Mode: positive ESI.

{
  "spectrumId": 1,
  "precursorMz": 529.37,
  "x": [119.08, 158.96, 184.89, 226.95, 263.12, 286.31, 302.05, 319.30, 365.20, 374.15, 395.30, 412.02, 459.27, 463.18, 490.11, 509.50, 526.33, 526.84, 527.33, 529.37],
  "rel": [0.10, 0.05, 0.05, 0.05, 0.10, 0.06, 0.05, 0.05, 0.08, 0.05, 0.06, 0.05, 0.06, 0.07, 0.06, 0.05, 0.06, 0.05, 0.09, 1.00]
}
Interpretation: Best ion formula, uncertain: C29H53O8+. A better scan would help confirm this. Retention 6.3 min.

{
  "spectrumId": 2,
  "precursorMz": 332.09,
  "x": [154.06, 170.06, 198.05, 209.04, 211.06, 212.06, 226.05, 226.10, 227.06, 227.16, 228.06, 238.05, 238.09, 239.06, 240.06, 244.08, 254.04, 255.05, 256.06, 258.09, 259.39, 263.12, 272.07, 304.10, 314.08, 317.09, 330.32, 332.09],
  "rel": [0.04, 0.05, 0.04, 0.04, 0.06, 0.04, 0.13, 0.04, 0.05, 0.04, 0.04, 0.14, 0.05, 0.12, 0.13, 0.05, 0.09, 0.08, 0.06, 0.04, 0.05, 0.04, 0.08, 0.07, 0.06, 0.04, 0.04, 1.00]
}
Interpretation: Best ion formula, uncertain: C11H19NNaO9+. This spectrum alone may not be enough to confirm it. Retention 5.5 min.
Possible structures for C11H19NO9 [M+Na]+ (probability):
N-acetylneuraminate, CC(=O)NC1C(O)CC(O)(C(=O)O)OC1C(O)C(O)CO 0.05
Aceneuramic acid, CC(=O)NC(C(O)CC(=O)C(=O)O)C(O)C(O)C(O)CO 0.04
CC(=O)NC1C(O)CC(O)(C(=O)O)OC(C(O)CO)C1O 0.03
not listed 0.88

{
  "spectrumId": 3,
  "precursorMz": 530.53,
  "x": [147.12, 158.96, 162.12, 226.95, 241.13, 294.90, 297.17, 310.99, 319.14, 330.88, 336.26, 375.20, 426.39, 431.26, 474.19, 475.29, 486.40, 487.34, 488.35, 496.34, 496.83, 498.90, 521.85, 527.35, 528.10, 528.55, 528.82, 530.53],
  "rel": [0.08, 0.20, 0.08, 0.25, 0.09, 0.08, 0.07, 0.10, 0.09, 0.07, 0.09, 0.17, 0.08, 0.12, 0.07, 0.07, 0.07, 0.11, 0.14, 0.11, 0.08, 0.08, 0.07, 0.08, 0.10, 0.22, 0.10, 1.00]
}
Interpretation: Best ion formula, uncertain: C34H69NNaO+. This ion alone may not settle the call. Retention 7.1 min.

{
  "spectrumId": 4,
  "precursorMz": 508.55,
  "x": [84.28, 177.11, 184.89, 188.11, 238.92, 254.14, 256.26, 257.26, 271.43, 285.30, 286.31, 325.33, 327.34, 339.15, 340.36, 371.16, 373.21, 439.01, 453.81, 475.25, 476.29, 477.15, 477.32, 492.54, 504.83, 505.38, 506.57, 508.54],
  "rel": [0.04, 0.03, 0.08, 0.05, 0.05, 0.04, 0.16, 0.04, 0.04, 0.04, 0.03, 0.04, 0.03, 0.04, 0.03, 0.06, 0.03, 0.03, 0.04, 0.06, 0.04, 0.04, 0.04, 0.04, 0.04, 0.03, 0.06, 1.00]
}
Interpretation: Best ion formula, uncertain: C34H70NO+. A better scan would help confirm this. Retention 7.0 min.

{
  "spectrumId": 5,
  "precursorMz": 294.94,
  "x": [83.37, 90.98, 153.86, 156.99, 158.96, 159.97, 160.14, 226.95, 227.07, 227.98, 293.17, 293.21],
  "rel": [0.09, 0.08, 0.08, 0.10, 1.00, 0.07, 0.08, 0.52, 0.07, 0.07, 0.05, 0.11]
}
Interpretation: Likely inorganic or metal-containing ion. A better scan would help confirm this. Retention 10.5 min.

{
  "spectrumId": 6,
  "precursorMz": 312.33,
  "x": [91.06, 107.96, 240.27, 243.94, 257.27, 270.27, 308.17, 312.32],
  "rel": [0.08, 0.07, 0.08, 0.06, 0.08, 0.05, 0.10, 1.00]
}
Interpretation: Best ion formula, uncertain: C20H42NO+. This spectrum alone may not be enough to confirm it. Retention 6.6 min.

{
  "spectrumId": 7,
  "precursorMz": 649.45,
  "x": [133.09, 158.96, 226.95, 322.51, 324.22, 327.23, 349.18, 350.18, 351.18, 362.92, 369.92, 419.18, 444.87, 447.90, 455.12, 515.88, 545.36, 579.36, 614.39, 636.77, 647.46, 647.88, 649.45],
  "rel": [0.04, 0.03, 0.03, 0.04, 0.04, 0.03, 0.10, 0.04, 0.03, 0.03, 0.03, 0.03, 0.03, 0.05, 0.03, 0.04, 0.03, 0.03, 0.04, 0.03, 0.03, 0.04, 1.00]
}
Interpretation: Best ion formula, uncertain: C34H63O11+. What was isolated is the M+2 isotope of that ion. Retention 5.5 min.

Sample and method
Species: Cyanobacteria
MS platform: maXis
Preparation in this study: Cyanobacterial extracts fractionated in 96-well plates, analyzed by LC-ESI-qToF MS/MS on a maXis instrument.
Sample: method: LC-ESI-qToF MS/MS, maXis
Title: Cyanobacteria
